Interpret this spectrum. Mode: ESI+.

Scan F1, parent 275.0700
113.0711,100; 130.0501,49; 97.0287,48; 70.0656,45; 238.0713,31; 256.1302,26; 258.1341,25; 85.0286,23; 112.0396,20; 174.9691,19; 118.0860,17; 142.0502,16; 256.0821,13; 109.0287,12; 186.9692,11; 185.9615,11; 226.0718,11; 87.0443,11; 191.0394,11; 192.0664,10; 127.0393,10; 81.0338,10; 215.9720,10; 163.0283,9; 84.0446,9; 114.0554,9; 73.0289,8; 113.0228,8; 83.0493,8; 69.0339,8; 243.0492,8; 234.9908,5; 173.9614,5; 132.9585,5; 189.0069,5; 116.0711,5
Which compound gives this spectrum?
Fragments with one fitting formula: 142.0502 C6H8NO3+, 130.0501 C5H8NO3+, 127.0393 C6H7O3+, 118.0860 C5H12NO2+, 114.0554 C5H8NO2+, 113.0711 C5H9N2O+, 113.0228 C5H5O3+, 112.0396 C5H6NO2+, 97.0287 C5H5O2+, 87.0443 C4H7O2+, 85.0286 C4H5O2+, 84.0446 C4H6NO+, 81.0338 C5H5O+, 73.0289 C3H5O2+, 70.0656 C4H8N+, 69.0339 C4H5O+. Commonly read as 70.0656 (proline immonium), though other structures fit. Candidate ion formulas, none certain: C10H15N2O5S+ (80% of fragment height). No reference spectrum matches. Retention 0.3 min.

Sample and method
Sample origin: Homo sapiens
MS platform: Q Exactive
Study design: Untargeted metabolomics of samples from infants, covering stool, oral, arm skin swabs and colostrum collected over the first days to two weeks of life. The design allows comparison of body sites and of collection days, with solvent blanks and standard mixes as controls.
Extract: ethanol-water (9:1)
Material: arm skin swab
Time: day 6
Method: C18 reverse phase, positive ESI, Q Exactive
Keywords: SEED, untargeted metabolomics, fecal
Repository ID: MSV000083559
